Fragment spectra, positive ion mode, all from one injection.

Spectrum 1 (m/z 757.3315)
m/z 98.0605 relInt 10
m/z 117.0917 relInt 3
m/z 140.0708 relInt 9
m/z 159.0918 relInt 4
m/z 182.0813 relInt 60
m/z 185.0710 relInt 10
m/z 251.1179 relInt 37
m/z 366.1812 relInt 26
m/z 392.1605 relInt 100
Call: Fragments with one fitting formula: 140.0708 C7H10NO2+, 98.0605 C5H8NO+. RT 921 s.

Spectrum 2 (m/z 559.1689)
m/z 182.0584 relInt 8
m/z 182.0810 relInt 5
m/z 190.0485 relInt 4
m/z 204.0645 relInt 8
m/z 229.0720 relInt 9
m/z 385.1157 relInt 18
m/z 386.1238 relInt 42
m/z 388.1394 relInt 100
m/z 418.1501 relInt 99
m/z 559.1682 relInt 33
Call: Precursor loses C2H8NO4P to 418.1501. Candidate ion formulas, none certain: C28H28N2NaO9+ (95% of fragment height). RT 881 s.

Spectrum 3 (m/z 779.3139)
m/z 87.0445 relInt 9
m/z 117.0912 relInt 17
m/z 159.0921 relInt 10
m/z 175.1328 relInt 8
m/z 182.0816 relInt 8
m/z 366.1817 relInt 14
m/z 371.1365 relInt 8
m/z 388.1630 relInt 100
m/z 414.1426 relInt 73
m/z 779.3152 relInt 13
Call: Fragments with one fitting formula: 159.0921 C10H11N2+, 117.0912 C6H13O2+, 87.0445 C4H7O2+. RT 888 s.

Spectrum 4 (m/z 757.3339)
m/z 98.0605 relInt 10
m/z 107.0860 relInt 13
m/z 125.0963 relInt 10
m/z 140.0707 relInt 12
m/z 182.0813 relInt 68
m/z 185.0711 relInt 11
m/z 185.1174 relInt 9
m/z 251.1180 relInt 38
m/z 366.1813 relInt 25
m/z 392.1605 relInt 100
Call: Fragments with one fitting formula: 140.0707 C7H10NO2+, 125.0963 C8H13O+, 107.0860 C8H11+, 98.0605 C5H8NO+. Candidate ion formulas, none certain: C30H53N4O18+ (92% of fragment height). RT 888 s.

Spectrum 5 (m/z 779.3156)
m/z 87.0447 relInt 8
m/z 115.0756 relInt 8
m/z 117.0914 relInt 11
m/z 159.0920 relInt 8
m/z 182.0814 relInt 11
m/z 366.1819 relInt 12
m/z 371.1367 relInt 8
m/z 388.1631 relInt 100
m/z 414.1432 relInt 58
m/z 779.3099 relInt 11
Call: Fragments with one fitting formula: 159.0920 C10H11N2+, 117.0914 C6H13O2+, 115.0756 C6H11O2+, 87.0447 C4H7O2+. RT 887 s.

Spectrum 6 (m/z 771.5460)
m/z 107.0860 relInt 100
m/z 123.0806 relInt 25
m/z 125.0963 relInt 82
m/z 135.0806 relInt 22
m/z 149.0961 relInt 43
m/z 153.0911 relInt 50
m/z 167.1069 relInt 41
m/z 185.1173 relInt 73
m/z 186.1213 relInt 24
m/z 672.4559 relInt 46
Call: C42H76NO11+; most likely C42H72O11 as [M+NH4]+. No structure assigned. The selected precursor is its M+1 isotope peak. RT 915 s.

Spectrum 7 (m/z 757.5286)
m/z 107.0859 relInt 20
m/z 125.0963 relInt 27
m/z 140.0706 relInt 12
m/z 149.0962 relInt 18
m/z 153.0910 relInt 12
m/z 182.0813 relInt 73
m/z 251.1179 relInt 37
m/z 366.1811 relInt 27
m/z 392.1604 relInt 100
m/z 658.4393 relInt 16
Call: Composition C41H74NO11+; not identified further. The selected precursor is its M+1 isotope peak. RT 906 s.

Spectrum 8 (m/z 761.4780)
m/z 87.0448 relInt 23 id C4H7O2+
m/z 115.0757 relInt 16 id C6H11O2+
m/z 117.0911 relInt 31 id C6H13O2+
m/z 175.1340 relInt 12 id C9H19O3+
m/z 184.0760 relInt 13
m/z 237.1098 relInt 13 id C11H18NaO4+
m/z 364.1406 relInt 14
m/z 685.4611 relInt 12
m/z 729.4556 relInt 78 id C40H66NaO10+ (CH4O lost)
m/z 761.4800 relInt 100 id C41H70NaO11+ (precursor)
Call: C41H70NaO11+; most likely C41H70O11 as [M+Na]+. No structure assigned. This ion alone may not settle the call. RT 916 s.

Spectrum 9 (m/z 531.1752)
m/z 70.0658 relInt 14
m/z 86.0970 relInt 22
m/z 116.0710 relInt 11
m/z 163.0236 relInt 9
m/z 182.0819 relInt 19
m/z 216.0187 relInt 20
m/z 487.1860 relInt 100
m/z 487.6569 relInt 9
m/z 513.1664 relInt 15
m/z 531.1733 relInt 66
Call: Precursor loses H2O to 513.1664, CO2 to 487.1860. Fragments with one fitting formula: 116.0710 C5H10NO2+, 86.0970 C5H12N+, 70.0658 C4H8N+. RT 931 s.

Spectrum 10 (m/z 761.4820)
m/z 87.0446 relInt 15 id C4H7O2+
m/z 99.0809 relInt 5 id C6H11O+
m/z 115.0758 relInt 10 id C6H11O2+
m/z 117.0912 relInt 18 id C6H13O2+
m/z 175.1338 relInt 7 id C9H19O3+
m/z 237.1091 relInt 10
m/z 364.1444 relInt 7
m/z 685.4660 relInt 13 id C39H66NaO8+ (C2H4O3 lost)
m/z 729.4553 relInt 100 id C40H66NaO10+ (CH4O lost)
m/z 761.4811 relInt 84 id C41H70NaO11+ (precursor)
Call: [M+Na]+ of C41H70O11; a weak lead is COC1CC(CC2CCC(C)C(C(C)C(=O)O)O2)OC2(OC(C)(C3CCC(C)(C4OC(C5OC(CO)(OC)C(C)CC5C)CC4C)O3)CC2C)C1C or something close to it. RT 914 s.
Possible structures for C41H70O11 [M+Na]+ (probability): COC1CC(CC2CCC(C)C(C(C)C(=O)O)O2)OC2(OC(C)(C3CCC(C)(C4OC(C5OC(CO)(OC)C(C)CC5C)CC4C)O3)CC2C)C1C (0.09) | COC1CC(CC2CCC(C)C(C(C)C(=O)O)O2)OC2(OC(C)(C3CCC(C)(C4OC(C5OC(OC)(OC)C(C)CC5C)CC4C)O3)CC2C)C1C (in silico) (0.04) | not listed (0.87)

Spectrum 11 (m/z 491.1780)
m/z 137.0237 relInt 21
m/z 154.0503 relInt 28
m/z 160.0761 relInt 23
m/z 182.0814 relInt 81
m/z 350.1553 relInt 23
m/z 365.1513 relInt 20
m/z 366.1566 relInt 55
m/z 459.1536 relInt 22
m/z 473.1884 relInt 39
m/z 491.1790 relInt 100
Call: Likely calcium adduct ion: CaC18H33N3O10+. RT 901 s.

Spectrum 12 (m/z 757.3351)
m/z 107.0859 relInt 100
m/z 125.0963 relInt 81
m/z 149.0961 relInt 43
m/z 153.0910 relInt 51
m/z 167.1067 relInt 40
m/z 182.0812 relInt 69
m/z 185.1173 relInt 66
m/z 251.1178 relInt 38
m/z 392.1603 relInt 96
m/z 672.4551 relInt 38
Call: Fragments with one fitting formula: 125.0963 C8H13O+, 107.0859 C8H11+. Candidate ion formulas, none certain: C30H53N4O18+ (77% of fragment height). RT 884 s.

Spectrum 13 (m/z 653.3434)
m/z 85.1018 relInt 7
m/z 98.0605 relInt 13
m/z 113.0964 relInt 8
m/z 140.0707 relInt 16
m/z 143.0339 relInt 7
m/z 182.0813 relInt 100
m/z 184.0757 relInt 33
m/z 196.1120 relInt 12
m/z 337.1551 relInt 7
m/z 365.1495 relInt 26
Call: Candidate ion formulas, none certain: C36H49N2O9+ (97% of fragment height). If right, neutral C36H48N2O9, [M+H]+. Under C36H49N2O9+: fragments: 365.1495 C21H21N2O4+, 337.1551 C20H21N2O3+, 196.1120 C14H14N+, 184.0757 C12H10NO+, 182.0813 C9H12NO3+, 143.0339 C6H7O4+, 140.0707 C7H10NO2+, 113.0964 C7H13O+, 98.0605 C5H8NO+, 85.1018 C6H13+. RT 918 s.

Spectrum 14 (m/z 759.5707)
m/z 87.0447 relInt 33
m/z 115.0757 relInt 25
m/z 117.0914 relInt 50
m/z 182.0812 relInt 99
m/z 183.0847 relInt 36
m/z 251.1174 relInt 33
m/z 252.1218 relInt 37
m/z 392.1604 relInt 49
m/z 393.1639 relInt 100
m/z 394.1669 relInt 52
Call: Fragments with one fitting formula: 117.0914 C6H13O2+, 115.0757 C6H11O2+, 87.0447 C4H7O2+. RT 875 s.

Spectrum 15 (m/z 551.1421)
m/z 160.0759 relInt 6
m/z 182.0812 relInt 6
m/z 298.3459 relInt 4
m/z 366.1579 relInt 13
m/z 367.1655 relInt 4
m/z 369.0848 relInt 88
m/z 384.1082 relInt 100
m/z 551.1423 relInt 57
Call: Candidate ion formulas, none certain: C26H28KN2O9+ (83% of fragment height). RT 914 s.

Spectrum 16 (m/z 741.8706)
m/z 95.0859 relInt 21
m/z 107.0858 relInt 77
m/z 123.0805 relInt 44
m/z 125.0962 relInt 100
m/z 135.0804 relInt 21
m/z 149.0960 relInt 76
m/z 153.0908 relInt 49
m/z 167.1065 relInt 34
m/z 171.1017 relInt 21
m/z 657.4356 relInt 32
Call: Fragments with one fitting formula: 125.0962 C8H13O+, 123.0805 C8H11O+, 107.0858 C8H11+, 95.0859 C7H11+. RT 924 s.

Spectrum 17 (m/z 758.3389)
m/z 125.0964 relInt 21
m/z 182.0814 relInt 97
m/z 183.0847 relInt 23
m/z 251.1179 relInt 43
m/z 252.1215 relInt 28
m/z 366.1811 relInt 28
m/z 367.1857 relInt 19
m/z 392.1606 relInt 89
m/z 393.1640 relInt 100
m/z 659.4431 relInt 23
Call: Fragments with one fitting formula: 125.0964 C8H13O+. RT 913 s.

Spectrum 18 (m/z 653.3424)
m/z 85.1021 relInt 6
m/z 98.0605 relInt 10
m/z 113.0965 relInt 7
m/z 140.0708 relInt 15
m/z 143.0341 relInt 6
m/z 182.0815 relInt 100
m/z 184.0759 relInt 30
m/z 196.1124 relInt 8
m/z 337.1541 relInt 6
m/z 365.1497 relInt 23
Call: Fragments with one fitting formula: 140.0708 C7H10NO2+, 113.0965 C7H13O+, 98.0605 C5H8NO+, 85.1021 C6H13+. Candidate ion formulas, none certain: C36H49N2O9+ (97% of fragment height). RT 913 s.

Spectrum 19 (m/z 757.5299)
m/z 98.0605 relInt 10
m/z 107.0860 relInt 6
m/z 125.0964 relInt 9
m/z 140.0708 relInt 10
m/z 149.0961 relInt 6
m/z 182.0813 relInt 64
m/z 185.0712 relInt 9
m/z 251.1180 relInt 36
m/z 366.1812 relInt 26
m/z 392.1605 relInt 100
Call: Composition C41H74NO11+; not identified further. The selected precursor is its M+1 isotope peak. RT 905 s.

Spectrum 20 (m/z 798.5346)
m/z 107.0859 relInt 93 id C8H11+
m/z 123.0807 relInt 24 id C8H11O+
m/z 125.0963 relInt 100 id C8H13O+
m/z 135.0807 relInt 18 id C9H11O+
m/z 149.0962 relInt 48 id C10H13O+
m/z 153.0911 relInt 46 id C9H13O2+
m/z 167.1067 relInt 21 id C10H15O2+
m/z 185.1174 relInt 77 id C10H17O3+
m/z 247.1694 relInt 16 id C16H23O2+
m/z 671.4518 relInt 19 id C40H63O8+
Call: [M+NH4]+ of C43H72O12; a weak lead is COC(=O)C(C)C1OC(CC2CC(OC)C(C)C3(O2)OC(C)(C2CCC(C)(C4OC(C5OC(O)(COC(C)=O)C(C)CC5C)CC4C)O2)CC3C)CCC1C or something close to it. RT 908 s.
Possible structures for C43H72O12 [M+NH4]+ (probability): COC(=O)C(C)C1OC(CC2CC(OC)C(C)C3(O2)OC(C)(C2CCC(C)(C4OC(C5OC(O)(COC(C)=O)C(C)CC5C)CC4C)O2)CC3C)CCC1C (0.27) | COC1CC(CC2CCC(C)C(C(C)C(=O)O)O2)OC2(OC(C)(C3CCC(C)(C4OC(C5OC(COC(C)=O)(OC)C(C)CC5C)CC4C)O3)CC2C)C1C (in silico) (0.03) | not listed (0.70)

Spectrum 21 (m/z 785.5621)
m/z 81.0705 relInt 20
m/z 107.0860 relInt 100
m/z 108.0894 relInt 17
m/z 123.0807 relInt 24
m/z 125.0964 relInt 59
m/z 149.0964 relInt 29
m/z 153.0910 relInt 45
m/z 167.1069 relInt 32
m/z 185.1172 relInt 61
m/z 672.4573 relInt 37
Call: C43H78NO11+; most likely C43H74O11 as [M+NH4]+. No structure assigned. The selected precursor is its M+1 isotope peak. RT 882 s.

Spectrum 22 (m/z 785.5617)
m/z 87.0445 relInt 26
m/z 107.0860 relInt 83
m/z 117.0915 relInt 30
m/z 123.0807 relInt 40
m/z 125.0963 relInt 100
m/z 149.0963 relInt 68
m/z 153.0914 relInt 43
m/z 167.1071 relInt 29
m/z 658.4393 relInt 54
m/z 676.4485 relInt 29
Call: C43H78NO11+; most likely C43H74O11 as [M+NH4]+. No structure assigned. The selected precursor is its M+1 isotope peak. RT 907 s.

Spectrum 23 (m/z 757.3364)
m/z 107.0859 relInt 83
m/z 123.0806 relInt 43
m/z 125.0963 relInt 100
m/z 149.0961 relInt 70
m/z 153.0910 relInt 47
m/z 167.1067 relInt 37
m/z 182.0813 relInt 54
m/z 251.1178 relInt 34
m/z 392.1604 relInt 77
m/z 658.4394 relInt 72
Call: Fragments with one fitting formula: 125.0963 C8H13O+, 123.0806 C8H11O+, 107.0859 C8H11+. RT 911 s.

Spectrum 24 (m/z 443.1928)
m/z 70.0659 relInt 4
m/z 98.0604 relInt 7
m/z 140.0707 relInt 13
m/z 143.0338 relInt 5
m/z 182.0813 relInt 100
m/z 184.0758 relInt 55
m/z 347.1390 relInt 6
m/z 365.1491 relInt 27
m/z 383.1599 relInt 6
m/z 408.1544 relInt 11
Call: Fragments with one fitting formula: 140.0707 C7H10NO2+, 98.0604 C5H8NO+. RT 899 s.

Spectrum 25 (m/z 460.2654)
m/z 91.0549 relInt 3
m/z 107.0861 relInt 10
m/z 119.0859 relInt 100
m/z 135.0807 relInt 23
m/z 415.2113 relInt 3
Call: Fragments with one fitting formula: 135.0807 C9H11O+, 119.0859 C9H11+, 107.0861 C8H11+. Candidate ion formulas, none certain: C21H38N3O8+ (84% of fragment height). RT 883 s.

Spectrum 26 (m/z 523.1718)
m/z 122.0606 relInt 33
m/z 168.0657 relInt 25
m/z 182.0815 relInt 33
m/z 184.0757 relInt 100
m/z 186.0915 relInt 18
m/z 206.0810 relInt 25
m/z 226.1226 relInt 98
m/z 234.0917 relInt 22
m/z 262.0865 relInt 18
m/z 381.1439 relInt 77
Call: Fragments with one fitting formula: 168.0657 C8H10NO3+, 122.0606 C7H8NO+. Candidate ion formulas, none certain: C27H27N2O9+ (93% of fragment height). RT 879 s.

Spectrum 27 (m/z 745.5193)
m/z 107.0859 relInt 88 id C8H11+
m/z 123.0807 relInt 43 id C8H11O+
m/z 125.0962 relInt 100 id C8H13O+
m/z 126.0995 relInt 48
m/z 149.0961 relInt 74 id C10H13O+
m/z 150.0994 relInt 43
m/z 153.0910 relInt 47 id C9H13O2+
m/z 660.4449 relInt 80 id C35H64O11+•
m/z 678.4565 relInt 40
m/z 745.5218 relInt 53 id C39H73N2O11+ (precursor)
Call: Best ion formula, uncertain: C39H73N2O11+. This ion alone may not settle the call. RT 924 s.

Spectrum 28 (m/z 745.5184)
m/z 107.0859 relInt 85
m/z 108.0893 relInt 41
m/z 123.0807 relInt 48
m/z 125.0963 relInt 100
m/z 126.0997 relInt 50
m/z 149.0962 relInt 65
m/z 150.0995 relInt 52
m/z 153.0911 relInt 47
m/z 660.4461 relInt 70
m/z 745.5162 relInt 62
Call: Fragments with one fitting formula: 149.0962 C10H13O+, 125.0963 C8H13O+, 123.0807 C8H11O+, 107.0859 C8H11+. RT 927 s.

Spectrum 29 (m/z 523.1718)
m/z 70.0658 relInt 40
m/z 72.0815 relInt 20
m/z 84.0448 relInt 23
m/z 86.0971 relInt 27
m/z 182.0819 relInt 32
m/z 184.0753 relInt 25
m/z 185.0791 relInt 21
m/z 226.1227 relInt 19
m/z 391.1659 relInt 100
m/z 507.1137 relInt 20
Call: Fragments with one fitting formula: 86.0971 C5H12N+, 84.0448 C4H6NO+, 72.0815 C4H10N+, 70.0658 C4H8N+. RT 935 s.

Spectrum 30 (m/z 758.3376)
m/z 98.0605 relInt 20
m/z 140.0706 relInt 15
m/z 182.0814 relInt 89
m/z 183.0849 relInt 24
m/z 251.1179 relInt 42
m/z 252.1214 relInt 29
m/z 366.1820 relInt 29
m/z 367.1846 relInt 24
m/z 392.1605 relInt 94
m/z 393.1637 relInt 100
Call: Fragments with one fitting formula: 98.0605 C5H8NO+. RT 919 s.

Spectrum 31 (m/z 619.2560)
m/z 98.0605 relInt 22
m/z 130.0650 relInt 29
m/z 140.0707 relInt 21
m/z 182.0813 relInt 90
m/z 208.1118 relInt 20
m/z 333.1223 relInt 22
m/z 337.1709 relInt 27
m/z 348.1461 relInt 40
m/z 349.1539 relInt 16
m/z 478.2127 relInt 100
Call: Fragments with one fitting formula: 140.0707 C7H10NO2+, 130.0650 C9H8N+, 98.0605 C5H8NO+. RT 898 s.

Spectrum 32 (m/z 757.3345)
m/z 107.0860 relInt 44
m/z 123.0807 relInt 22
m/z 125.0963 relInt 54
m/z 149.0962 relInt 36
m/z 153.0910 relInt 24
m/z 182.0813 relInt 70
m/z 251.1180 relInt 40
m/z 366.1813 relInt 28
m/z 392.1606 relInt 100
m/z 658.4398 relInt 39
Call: Fragments with one fitting formula: 149.0962 C10H13O+, 125.0963 C8H13O+, 123.0807 C8H11O+, 107.0860 C8H11+. Candidate ion formulas, none certain: C30H53N4O18+ (83% of fragment height). RT 912 s.

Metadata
Acquired on: Q Exactive
Study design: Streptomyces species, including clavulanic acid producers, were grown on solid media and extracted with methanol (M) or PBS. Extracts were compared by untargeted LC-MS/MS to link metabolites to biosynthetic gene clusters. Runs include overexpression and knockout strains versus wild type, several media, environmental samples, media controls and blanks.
Run details: run type: blank
Dataset: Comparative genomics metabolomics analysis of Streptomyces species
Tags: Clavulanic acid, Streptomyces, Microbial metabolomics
